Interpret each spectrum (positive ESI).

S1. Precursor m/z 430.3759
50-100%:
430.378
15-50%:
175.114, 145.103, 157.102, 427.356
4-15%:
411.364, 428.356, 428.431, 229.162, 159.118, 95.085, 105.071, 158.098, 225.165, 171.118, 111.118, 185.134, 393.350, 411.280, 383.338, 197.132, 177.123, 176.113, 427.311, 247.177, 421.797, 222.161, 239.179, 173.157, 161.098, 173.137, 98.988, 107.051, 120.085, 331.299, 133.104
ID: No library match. Formula: undetermined. By mass alone: 171.118 C13H15+, 159.118 C12H15+, 158.098 C11H12N+, 157.102 C12H13+, 145.103 C11H13+, 111.118 C8H15+. RT 649 s.

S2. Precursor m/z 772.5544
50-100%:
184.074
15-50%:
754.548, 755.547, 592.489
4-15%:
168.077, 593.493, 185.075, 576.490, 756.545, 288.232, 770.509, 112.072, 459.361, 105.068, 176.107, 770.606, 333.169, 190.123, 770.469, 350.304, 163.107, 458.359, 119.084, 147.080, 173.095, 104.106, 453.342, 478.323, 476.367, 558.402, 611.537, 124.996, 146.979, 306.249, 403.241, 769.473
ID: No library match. Formula: undetermined. Precursor loses H2O to 754.548, C6H12O6 to 592.489. By mass alone: 163.107 C6H15N2O3+, 104.106 C5H14NO+. RT 622 s.

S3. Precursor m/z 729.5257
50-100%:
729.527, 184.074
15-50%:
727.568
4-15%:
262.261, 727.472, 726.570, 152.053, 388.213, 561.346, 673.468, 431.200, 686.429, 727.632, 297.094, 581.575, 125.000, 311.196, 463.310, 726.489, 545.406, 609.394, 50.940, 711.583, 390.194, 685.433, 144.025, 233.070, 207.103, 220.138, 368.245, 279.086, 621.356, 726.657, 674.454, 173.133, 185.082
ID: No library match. Formula: undetermined. Precursor loses C4H8 to 673.468. By mass alone: 173.133 C13H17+. RT 670 s.

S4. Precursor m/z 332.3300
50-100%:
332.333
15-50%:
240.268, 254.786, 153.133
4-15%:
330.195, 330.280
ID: Tentatively Benzyl-dimethyl-tetradecylammonium, CCCCCCCCCCCCCC[N+](C)(C)Cc1ccccc1 or a related isomer (C23H42N, [M]+). RT 672 s.

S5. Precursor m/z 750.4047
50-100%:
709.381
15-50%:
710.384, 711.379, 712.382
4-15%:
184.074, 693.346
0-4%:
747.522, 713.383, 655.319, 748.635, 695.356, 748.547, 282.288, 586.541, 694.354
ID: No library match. Tentative formulas, best first: C39H60NO13+ 0.21. RT 671 s.

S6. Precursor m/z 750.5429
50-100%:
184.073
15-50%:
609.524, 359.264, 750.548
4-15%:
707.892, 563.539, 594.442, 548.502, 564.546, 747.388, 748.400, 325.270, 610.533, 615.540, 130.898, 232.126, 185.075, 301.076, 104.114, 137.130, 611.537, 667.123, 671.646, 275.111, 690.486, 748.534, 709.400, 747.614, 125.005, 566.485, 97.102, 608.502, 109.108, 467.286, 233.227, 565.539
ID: Best ion formula, uncertain: C43H77NO7P+. RT 853 s.
Assigned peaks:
m/z 750.548 precursor
m/z 690.486 C40H69NO6P+ (loss of C3H8O)
m/z 615.540 C40H71O4+
m/z 610.533 C37H73NO3P+
m/z 565.539 C40H69O+
m/z 563.539 C37H71O3+
m/z 548.502 C35H66NO3+
m/z 233.227 C17H29+
m/z 97.102 C7H13+

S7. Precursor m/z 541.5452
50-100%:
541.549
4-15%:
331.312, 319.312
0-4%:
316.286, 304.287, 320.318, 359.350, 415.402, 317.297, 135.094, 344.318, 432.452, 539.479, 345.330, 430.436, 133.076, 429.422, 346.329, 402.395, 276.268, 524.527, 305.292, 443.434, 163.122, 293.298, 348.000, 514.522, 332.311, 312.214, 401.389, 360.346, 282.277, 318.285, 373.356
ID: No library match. Tentative formulas, best first: C37H69N2+ 0.41. RT 827 s.

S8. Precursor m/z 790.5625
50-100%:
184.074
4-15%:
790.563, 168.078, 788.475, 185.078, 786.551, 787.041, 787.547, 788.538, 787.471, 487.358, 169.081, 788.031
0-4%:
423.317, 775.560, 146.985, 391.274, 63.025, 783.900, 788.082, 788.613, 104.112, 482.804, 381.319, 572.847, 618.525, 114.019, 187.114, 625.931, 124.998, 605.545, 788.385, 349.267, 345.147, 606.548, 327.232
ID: Ion C42H81NO10P+, likely [M+H]+ of C42H80NO10P; structure open. RT 631 s.
Assigned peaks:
m/z 790.563 precursor
m/z 487.358 C27H52O5P+
m/z 168.078 C5H15NO3P+

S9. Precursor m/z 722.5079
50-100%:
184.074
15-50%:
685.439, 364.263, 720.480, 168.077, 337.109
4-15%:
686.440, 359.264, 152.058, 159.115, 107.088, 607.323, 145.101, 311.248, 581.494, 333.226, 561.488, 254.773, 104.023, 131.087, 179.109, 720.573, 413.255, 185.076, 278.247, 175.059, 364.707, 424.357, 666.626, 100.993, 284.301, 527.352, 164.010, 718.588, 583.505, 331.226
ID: Best ion formula, uncertain: C41H73NO7P+. This scan alone may not settle the call. RT 638 s.
Assigned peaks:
m/z 581.494 C39H65O3+
m/z 561.488 C36H65O4+
m/z 527.352 C29H52O6P+
m/z 331.226 C21H31O3+
m/z 278.247 C18H32NO+
m/z 179.109 C11H15O2+
m/z 164.010 C4H7NO4P+
m/z 145.101 C11H13+

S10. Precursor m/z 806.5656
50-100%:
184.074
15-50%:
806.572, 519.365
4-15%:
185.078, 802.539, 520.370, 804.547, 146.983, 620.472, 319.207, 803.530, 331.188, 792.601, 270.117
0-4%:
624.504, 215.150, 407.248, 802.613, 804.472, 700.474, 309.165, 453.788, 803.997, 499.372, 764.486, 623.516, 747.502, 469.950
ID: Likely the lipid PC 38:6 (C46H80NO8P, [M+H]+). RT 663 s.
Assigned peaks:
m/z 806.572 precursor
m/z 331.188 C13H32O7P+
m/z 146.983 C4H4O4P+

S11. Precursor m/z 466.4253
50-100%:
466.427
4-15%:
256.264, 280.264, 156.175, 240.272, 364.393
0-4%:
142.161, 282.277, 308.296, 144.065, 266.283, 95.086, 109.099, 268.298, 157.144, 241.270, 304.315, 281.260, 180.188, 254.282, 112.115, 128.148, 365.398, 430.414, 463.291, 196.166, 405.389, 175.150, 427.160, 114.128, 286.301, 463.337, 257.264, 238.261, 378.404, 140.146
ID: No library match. Tentative formulas, best first: C29H56NO3+ 0.40. By mass alone: 157.144 C7H17N4+, 156.175 C10H22N+, 114.128 C7H16N+, 95.086 C7H11+. RT 722 s.

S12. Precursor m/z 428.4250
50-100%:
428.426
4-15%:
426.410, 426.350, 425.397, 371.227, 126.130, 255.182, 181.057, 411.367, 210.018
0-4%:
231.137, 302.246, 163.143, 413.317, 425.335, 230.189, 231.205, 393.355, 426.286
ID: Best ion formula, uncertain: C30H54N+. RT 657 s.

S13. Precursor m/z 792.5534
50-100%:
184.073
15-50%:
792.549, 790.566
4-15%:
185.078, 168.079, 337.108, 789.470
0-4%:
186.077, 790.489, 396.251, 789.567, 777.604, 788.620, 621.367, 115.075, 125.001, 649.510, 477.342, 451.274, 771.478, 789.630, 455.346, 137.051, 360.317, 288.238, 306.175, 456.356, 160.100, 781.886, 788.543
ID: Best ion formula, uncertain: C45H79NO8P+. Class: Glycerophospholipids. RT 636 s.
Assigned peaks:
m/z 792.549 precursor
m/z 168.079 C5H15NO3P+

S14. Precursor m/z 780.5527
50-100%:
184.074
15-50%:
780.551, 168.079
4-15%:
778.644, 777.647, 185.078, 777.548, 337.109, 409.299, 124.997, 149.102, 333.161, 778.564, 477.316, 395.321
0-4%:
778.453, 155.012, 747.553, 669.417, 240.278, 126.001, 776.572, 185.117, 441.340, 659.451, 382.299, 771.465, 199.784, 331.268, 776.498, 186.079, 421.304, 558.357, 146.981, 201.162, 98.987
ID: Likely the lipid PC 36:5 (C44H78NO8P, [M+H]+). RT 617 s.
Assigned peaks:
m/z 780.551 precursor
m/z 477.316 C28H46O4P+
m/z 337.109 C20H17O5+
m/z 333.161 C19H26O3P+
m/z 168.079 C5H15NO3P+

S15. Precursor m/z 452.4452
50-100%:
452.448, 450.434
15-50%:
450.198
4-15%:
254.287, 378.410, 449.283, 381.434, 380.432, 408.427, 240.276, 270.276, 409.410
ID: Best ion formula, uncertain: C29H58NO2+. RT 751 s.

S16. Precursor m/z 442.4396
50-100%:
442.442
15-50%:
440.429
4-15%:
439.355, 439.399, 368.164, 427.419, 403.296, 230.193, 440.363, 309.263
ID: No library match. Tentative formulas, best first: C31H56N+ 0.54. The first would be C31H55N as [M+H]+. RT 680 s.

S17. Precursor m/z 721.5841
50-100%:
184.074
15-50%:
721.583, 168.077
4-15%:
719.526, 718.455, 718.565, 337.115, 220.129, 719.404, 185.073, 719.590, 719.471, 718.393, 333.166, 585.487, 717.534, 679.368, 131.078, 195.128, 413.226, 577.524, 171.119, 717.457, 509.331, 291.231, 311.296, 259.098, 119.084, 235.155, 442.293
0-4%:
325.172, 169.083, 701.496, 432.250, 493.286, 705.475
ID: Best ion formula, uncertain: C39H82N2O7P+. RT 605 s.
Assigned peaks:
m/z 721.583 precursor
m/z 442.293 C20H45NO7P+
m/z 311.296 C20H39O2+
m/z 168.077 C5H15NO3P+

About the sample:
Species: Tunicata
MS platform: Bruker Maxis qTOF
Preparation in this study: Tunicate extracts analysed on a Bruker Maxis qTOF mass spectrometer.
Method: Bruker Maxis qTOF
Setting: South Africa marine collection
Material: tunicate extract
Project: South African Tunicate Collection
